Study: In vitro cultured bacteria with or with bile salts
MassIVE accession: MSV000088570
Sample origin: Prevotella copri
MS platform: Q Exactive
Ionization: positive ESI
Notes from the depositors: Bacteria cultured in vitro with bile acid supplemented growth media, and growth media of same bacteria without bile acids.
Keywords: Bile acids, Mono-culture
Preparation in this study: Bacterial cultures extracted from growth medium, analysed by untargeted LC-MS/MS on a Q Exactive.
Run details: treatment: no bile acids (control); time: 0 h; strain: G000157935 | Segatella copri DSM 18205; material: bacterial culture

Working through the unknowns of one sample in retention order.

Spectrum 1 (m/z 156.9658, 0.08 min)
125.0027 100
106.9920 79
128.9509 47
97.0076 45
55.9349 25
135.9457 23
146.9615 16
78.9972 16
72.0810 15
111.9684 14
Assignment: Likely inorganic or metal-containing ion. Estimated probability 0.80.

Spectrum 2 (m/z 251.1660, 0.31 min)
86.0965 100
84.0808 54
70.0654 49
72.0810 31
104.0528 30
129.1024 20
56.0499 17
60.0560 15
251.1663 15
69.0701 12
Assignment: Fragments with one fitting formula: 69.0701 C5H9+.

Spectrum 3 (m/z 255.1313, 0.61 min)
86.0965 100 C5H12N+ (loss of C5H8NNaO4)
255.1315 86 C10H20N2NaO4+ precursor
142.0477 38 C4H9NNaO3+ (loss of C6H11NO)
110.0714 36
70.0654 24 C4H8N+ (loss of C6H12NNaO4)
211.1055 18 C8H16N2NaO3+ (loss of C2H4O)
251.1500 16
84.0808 13 C5H10N+ (loss of C5H10NNaO4)
129.1024 13 C6H13N2O+ (loss of C4H7NaO3)
72.0810 11 C4H10N+ (loss of C6H10NNaO4)
Assignment: Ion C10H20N2NaO4+, likely [M+Na]+ of C10H20N2O4; structure open. Class: Carboxylic acids and derivatives. Another ion of the same compound would help confirm this. Estimated probability 0.89.

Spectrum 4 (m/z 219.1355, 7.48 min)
82.9451 100
137.0826 55 C6H9N4+ (loss of C4H6N2)
179.0931 43
178.1089 32 C8H12N5+ (loss of C2H3N)
161.0821 24 C8H9N4+ (loss of C2H6N2)
136.0873 20 C7H10N3+ (loss of C3H5N3)
90.9767 20
112.0870 15 C5H10N3+ (loss of C5H5N3)
110.0714 14 C5H8N3+ (loss of C5H7N3)
219.1352 12 C10H15N6+ precursor
Assignment: The ion is C10H15N6+. Another ion of the same compound would help confirm this. Estimated probability 0.91.

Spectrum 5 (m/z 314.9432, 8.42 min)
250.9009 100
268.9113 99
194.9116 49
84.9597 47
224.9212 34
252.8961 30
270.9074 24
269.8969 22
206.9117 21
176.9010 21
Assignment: Likely inorganic or metal-containing ion. Estimated probability 0.80.
